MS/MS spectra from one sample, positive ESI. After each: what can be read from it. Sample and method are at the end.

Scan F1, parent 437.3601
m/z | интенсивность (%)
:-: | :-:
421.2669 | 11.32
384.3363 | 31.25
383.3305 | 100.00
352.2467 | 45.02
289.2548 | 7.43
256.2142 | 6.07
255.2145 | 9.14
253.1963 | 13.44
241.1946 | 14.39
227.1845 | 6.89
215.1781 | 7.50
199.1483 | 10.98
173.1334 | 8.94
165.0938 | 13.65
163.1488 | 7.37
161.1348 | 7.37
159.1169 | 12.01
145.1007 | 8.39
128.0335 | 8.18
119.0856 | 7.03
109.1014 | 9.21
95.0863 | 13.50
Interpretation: [M+H]+ of C27H48O4; probably 5beta-cholestane-3alpha,7alpha,12alpha,26-tetrol, CC(CO)CCCC(C)C1CCC2C3C(O)CC4CC(O)CCC4(C)C3CC(O)C12C or a near isomer. Likely class: Steroids and steroid derivatives. It comes off at 6.2 min.
Fragment ions: 95.0863 C7H11+; 109.1014 C8H13+; 119.0856 C9H11+; 145.1007 C11H13+; 159.1169 C12H15+; 163.1488 C12H19+; 173.1334 C13H17+; 199.1483 C15H19+; 289.2548 C20H33O+ (C7H16O3 lost); 383.3305 C27H43O+ (3 H2O lost)

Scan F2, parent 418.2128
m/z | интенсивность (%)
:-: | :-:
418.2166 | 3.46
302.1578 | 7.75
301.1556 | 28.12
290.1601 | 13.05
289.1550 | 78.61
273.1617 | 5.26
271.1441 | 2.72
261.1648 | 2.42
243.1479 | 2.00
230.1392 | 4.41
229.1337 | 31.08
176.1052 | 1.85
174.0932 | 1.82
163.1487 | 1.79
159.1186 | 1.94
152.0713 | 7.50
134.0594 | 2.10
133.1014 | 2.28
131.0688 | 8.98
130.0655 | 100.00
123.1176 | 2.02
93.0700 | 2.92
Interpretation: Ion C25H28N3O3+, likely [M+H]+ of C25H27N3O3; structure open. It comes off at 5.4 min.
Fragment ions: 130.0655 C9H8N+; 152.0713 C8H10NO2+; 229.1337 C14H17N2O+ (C11H11NO2 lost); 273.1617 C16H21N2O2+ (C9H7NO lost); 289.1550 C16H21N2O3+ (C9H7N lost); 301.1556 C17H21N2O3+ (C8H7N lost); 418.2166 C25H28N3O3+ precursor

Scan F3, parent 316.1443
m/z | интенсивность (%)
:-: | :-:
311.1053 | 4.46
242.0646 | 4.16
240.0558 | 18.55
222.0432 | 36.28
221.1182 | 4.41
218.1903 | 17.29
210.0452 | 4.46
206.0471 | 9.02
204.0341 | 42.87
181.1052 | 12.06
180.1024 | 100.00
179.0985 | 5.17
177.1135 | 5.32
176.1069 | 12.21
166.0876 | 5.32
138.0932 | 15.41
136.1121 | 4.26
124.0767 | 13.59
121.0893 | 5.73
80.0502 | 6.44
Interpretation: Reads as calcium adduct ion (CaC13H26NO5+). It comes off at 5.3 min.

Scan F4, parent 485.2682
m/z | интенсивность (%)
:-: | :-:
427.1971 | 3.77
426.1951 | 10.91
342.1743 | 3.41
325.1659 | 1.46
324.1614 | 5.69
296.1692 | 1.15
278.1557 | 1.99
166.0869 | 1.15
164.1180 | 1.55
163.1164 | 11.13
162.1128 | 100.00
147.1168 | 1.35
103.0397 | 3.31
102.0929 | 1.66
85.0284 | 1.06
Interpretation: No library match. Ranked ion formulas (unconfirmed): C24H41N2O6S+, score 0.11. Precursor loses C3H9N to 426.1951. It comes off at 5.3 min.

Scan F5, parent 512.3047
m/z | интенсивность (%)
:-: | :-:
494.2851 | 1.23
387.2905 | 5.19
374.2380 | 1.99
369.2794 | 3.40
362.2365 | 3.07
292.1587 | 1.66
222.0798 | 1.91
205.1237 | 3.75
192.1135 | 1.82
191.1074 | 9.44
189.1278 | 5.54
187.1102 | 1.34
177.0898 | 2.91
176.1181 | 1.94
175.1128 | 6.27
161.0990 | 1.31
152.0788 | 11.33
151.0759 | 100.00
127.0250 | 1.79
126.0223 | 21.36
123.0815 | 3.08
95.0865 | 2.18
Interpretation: Ion C27H46NO6S+, likely [M+H]+ of C27H45NO6S; structure open. It comes off at 6.1 min.
Fragment ions: 126.0223 C2H8NO3S+; 151.0759 C9H11O2+; 175.1128 C12H15O+; 189.1278 C13H17O+; 191.1074 C12H15O2+; 387.2905 C25H39O3+ (C2H7NO3S lost)
Chance of each structure for C27H45NO6S [M+H]+: Cc1c(O)cc2c(c1C)OC(C)(CCCC(C)CCCC(C)CCC(=O)NCCS(=O)(=O)O)CC2 (in silico), p=17%; something else, p=83%

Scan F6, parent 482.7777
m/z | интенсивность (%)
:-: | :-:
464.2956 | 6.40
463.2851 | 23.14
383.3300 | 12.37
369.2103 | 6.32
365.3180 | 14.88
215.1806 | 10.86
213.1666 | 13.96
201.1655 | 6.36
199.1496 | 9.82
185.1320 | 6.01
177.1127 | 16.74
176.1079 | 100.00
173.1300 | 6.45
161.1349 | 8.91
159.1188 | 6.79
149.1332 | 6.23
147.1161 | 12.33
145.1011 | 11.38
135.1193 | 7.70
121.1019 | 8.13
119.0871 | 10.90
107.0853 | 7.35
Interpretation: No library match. No confident formula. Low-mass fragments fit 149.1332 C11H17+, 145.1011 C11H13+, 121.1019 C9H13+, 107.0853 C8H11+. It comes off at 5.4 min.

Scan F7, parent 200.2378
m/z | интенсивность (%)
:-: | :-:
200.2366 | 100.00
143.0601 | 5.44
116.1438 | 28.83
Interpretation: The ion is C13H30N+. Likely class: Organonitrogen compounds. A better scan would help confirm this. It comes off at 9.7 min.
Fragment ions: 116.1438 C7H18N+ (C6H12 lost); 200.2366 C13H30N+ precursor

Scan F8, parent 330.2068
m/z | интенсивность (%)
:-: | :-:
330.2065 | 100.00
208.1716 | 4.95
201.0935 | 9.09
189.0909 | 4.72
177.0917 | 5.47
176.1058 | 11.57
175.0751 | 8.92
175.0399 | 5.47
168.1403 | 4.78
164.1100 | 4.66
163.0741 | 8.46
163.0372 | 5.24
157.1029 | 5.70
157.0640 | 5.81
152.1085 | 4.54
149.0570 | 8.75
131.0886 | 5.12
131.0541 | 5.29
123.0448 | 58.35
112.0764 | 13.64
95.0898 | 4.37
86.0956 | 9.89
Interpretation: Ion formula probably C20H28NO3+. It comes off at 5.4 min.
Fragment ions: 112.0764 C6H10NO+; 123.0448 C7H7O2+; 175.0399 C10H7O3+ (C10H21N lost); 175.0751 C11H11O2+ (C9H17NO lost); 177.0917 C11H13O2+ (C9H15NO lost); 189.0909 C12H13O2+ (C8H15NO lost); 330.2065 C20H28NO3+ precursor

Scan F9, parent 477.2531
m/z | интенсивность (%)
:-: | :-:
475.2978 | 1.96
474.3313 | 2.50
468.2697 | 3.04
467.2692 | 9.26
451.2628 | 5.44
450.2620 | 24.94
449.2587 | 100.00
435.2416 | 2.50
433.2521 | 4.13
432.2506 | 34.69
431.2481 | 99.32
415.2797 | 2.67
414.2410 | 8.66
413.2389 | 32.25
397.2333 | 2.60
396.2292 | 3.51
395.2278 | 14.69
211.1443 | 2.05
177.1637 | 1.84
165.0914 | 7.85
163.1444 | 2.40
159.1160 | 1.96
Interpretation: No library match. No confident formula. Precursor loses CO to 449.2587, CH2O2 to 431.2481, CH2O2 + H2O to 413.2389. It comes off at 5.8 min.

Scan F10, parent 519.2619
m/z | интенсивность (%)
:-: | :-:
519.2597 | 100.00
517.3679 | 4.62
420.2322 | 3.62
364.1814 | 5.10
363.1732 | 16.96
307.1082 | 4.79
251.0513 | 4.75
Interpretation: Ion formula probably C32H36N2NaO3+. This ion alone may not settle the call. It comes off at 7.8 min.
Fragment ions: 307.1082 C18H15N2O3+; 519.2597 C32H36N2NaO3+ precursor

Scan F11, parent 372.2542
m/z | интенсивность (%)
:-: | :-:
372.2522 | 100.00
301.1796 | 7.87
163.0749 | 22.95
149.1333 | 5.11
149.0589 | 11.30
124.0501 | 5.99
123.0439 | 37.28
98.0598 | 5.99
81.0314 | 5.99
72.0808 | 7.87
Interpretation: Ion C23H34NO3+, likely [M+H]+ of C23H33NO3; structure open. Likely class: Phenols. It comes off at 6.3 min.
Fragment ions: 72.0808 C4H10N+; 98.0598 C5H8NO+; 123.0439 C7H7O2+; 149.1333 C11H17+; 163.0749 C10H11O2+; 301.1796 C19H25O3+ (C4H9N lost); 372.2522 C23H34NO3+ precursor
Chance of each structure for C23H33NO3 [M+H]+: O=C(C=CC=CCCCCCCCCc1ccc(O)c(O)c1)N1CCCC1 (in silico), p=17%; something else, p=83%

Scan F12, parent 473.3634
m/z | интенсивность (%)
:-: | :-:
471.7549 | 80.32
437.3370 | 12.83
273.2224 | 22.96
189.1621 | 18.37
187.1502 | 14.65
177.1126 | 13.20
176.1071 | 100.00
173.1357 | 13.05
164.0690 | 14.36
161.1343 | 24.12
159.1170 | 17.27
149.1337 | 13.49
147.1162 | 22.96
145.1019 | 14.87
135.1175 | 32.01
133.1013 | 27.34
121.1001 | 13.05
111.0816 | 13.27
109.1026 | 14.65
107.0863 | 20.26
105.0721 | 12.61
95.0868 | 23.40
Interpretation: The ion is C30H49O4+. It comes off at 5.4 min.

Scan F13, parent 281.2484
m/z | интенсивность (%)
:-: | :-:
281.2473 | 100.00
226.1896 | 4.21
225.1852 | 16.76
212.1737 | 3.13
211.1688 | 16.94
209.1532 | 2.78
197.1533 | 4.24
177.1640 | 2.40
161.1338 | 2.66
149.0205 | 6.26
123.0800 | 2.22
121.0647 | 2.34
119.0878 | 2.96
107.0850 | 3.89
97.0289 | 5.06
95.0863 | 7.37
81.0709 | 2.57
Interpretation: Ion C18H33O2+, likely [M+H]+ of C18H32O2; structure open. It comes off at 6.9 min.
Fragment ions: 81.0709 C6H9+; 95.0863 C7H11+ (C11H22O2 lost); 97.0289 C5H5O2+ (C13H28 lost); 107.0850 C8H11+ (C10H22O2 lost); 121.0647 C8H9O+ (C10H24O lost); 123.0800 C8H11O+ (C10H22O lost); 177.1640 C13H21+ (C5H12O2 lost); 197.1533 C12H21O2+ (C6H12 lost); 209.1532 C13H21O2+ (C5H12 lost); 211.1688 C13H23O2+ (C5H10 lost); 225.1852 C14H25O2+ (C4H8 lost); 281.2473 C18H33O2+ precursor

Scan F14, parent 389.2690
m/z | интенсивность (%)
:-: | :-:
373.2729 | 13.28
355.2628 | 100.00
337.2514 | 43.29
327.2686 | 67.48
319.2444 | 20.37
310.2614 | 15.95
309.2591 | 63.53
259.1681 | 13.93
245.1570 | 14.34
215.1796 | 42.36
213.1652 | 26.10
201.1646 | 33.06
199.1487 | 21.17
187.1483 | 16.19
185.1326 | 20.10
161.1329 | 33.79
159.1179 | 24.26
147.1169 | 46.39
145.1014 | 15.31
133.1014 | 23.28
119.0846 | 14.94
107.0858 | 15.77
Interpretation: The ion is C24H37O4+. Likely class: Steroids and steroid derivatives. It comes off at 5.4 min.
Fragment ions: 107.0858 C8H11+; 133.1014 C10H13+; 145.1014 C11H13+; 147.1169 C11H15+; 159.1179 C12H15+; 161.1329 C12H17+; 185.1326 C14H17+; 187.1483 C14H19+; 199.1487 C15H19+ (C9H18O4 lost); 201.1646 C15H21+ (C9H16O4 lost); 213.1652 C16H21+ (C8H16O4 lost); 215.1796 C16H23+ (C8H14O4 lost); 309.2591 C23H33+ (CH4O4 lost); 327.2686 C23H35O+ (CH2O3 lost)
Chance of each structure: 3,12-Diketocholanic acid, CC(CCC(=O)O)C1CCC2C3CCC4CC(=O)CCC4(C)C3CC(=O)C12C as [M+H]+, p=6%; 3-alpha-7-beta-12-keto, CC(CCC(=O)O)C1CCC2C3C(O)CC4CC(O)CCC4(C)C3CC(=O)C12C as [M+H-H2O]+, p=5%; something else, p=89%

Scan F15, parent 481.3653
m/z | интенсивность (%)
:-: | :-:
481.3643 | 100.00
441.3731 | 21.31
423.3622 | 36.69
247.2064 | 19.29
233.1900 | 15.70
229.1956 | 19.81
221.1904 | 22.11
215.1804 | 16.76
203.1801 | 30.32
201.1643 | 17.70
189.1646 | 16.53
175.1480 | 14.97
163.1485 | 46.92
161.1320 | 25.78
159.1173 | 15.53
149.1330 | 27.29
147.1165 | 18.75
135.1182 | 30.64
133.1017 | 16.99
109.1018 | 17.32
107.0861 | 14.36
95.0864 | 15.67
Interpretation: Ion C30H50NaO3+, likely [M+Na]+ of C30H50O3; structure open. It comes off at 7.3 min.
Fragment ions: 95.0864 C7H11+; 107.0861 C8H11+; 109.1018 C8H13+; 133.1017 C10H13+; 147.1165 C11H15+; 149.1330 C11H17+; 159.1173 C12H15+; 161.1320 C12H17+; 163.1485 C12H19+; 175.1480 C13H19+; 189.1646 C14H21+; 201.1643 C15H21+; 203.1801 C15H23+; 215.1804 C16H23+; 221.1904 C15H25O+; 229.1956 C17H25+; 233.1900 C16H25O+; 247.2064 C17H27O+; 481.3643 C30H50NaO3+ precursor

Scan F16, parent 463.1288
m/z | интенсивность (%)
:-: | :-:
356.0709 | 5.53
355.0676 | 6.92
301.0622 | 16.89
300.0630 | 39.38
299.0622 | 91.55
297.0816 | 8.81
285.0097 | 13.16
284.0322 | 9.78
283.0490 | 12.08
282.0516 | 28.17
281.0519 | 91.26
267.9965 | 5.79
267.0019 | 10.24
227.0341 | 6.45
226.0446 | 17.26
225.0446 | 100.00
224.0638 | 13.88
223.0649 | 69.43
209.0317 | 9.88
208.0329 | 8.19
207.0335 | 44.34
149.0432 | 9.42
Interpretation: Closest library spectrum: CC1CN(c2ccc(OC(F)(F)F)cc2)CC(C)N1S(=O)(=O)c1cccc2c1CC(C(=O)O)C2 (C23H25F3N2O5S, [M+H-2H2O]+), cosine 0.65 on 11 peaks; too weak to name it. No confident formula. It comes off at 7.6 min.

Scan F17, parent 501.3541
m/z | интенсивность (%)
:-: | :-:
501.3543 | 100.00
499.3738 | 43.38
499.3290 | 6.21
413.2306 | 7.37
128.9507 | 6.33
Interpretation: Ion formula probably C29H50NaO5+. This ion alone may not settle the call. It comes off at 6.6 min.

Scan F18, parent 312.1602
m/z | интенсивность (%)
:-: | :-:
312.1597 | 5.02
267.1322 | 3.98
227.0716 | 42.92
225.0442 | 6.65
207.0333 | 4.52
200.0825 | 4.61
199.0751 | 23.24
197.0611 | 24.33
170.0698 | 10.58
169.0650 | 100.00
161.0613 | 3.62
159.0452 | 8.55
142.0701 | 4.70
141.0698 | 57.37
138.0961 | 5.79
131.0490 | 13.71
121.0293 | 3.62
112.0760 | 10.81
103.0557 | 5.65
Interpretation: Likely Piperettine, O=C(C=CC=CC=Cc1ccc2c(c1)OCO2)N1CCCCC1 (C19H21NO3, [M+H]+). Likely class: Benzodioxoles. It comes off at 6.0 min.
Fragment ions: 112.0760 C6H10NO+ from *C(=O)N1CCCCC1; 131.0490 C9H7O+ (C10H15NO2 lost); 141.0698 C11H9+ (C8H13NO3 lost); 159.0452 C10H7O2+ (C9H15NO lost); 169.0650 C12H9O+ (C7H13NO2 lost); 197.0611 C13H9O2+ (C6H13NO lost); 199.0751 C13H11O2+ from *C=CC=CC=Cc1ccc2c(c1)OCO2; 227.0716 C14H11O3+ from *C(=O)C=CC=CC=Cc1ccc2c(c1)OCO2; 312.1597 C19H22NO3+ precursor
Chance of each structure for C19H21NO3 [M+H]+: Piperettine, O=C(C=CC=CC=Cc1ccc2c(c1)OCO2)N1CCCCC1, p=70%; something else, p=30%

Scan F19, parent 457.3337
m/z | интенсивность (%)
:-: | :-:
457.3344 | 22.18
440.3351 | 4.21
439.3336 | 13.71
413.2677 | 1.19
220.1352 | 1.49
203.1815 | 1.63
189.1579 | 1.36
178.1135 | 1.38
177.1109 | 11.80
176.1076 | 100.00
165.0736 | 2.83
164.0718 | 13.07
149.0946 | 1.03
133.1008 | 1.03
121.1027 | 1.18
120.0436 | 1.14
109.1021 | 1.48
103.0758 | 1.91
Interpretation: Ion formula probably C29H45O4+. A better scan would help confirm this. Some main peaks are unassigned, so the spectrum may be mixed. It comes off at 5.6 min.

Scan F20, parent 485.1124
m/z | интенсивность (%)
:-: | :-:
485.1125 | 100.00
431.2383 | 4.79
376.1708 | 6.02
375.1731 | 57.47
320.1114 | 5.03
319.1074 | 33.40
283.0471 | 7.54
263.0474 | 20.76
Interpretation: The ion is C23H21F3N2NaO3S+. This ion alone may not settle the call. It comes off at 7.6 min.

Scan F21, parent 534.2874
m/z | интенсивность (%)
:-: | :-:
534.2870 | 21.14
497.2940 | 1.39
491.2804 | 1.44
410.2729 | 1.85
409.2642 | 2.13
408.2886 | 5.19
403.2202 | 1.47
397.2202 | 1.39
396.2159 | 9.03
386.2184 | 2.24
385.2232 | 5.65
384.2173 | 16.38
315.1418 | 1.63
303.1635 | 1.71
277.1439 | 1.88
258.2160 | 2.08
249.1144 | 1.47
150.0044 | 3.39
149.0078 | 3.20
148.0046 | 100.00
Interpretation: Ion formula probably C27H45NNaO6S+. It comes off at 6.1 min.
Fragment ions: 148.0046 C2H7NNaO3S+; 408.2886 C25H39NNaO2+ (C2H6O4S lost); 534.2870 C27H45NNaO6S+ precursor
Chance of each structure for C27H45NO6S [M+Na]+: CC(C1CC1C(=O)NCCS(=O)(=O)O)C1CCC2C3C(O)CC4CC(O)CCC4(C)C3CCC12C, p=11%; CC(CC(C)C1CCC2C3C(=O)CC4CC(O)CCC4(C)C3CCC12C)C(=O)NCCS(=O)(=O)O, p=4%; something else, p=85%

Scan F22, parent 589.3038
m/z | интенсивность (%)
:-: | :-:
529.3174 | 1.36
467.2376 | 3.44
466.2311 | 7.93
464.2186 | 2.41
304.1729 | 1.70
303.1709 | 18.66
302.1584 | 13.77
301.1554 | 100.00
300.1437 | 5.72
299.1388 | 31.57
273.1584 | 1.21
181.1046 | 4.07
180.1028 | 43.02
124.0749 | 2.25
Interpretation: Ion C33H41N4O6+, likely [M+H]+ of C33H40N4O6; structure open. Likely class: Tetrapyrroles and derivatives. It comes off at 6.5 min.
Fragment ions: 180.1028 C10H14NO2+; 299.1388 C17H19N2O3+; 301.1554 C17H21N2O3+; 303.1709 C17H23N2O3+
Chance of each structure for C33H40N4O6 [M+H]+: C=CC1=C(C)C(Cc2[nH]c(Cc3[nH]c(CC4NC(=O)C(C)=C4C=C)c(C)c3CCC(=O)O)c(CCC(=O)O)c2C)NC1=O, p=30%; C=CC1=C(C)C(Cc2[nH]c(Cc3[nH]c(CC4NC(=O)C(C=C)=C4C)c(C)c3CCC(=O)O)c(CCC(=O)O)c2C)NC1=O (in silico), p=3%; something else, p=67%

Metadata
Species: Homo sapiens
MS platform: maXis
Preparation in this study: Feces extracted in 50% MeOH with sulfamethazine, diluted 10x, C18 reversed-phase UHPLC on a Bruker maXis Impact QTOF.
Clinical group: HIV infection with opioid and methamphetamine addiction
Method: C18 RP-UHPLC, Bruker maXis Impact
Treatment: no buffer
Material: feces
Extract: 50% methanol
Project: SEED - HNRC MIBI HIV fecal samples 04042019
Keywords: CMI, SEED, HIV, fecal, Human
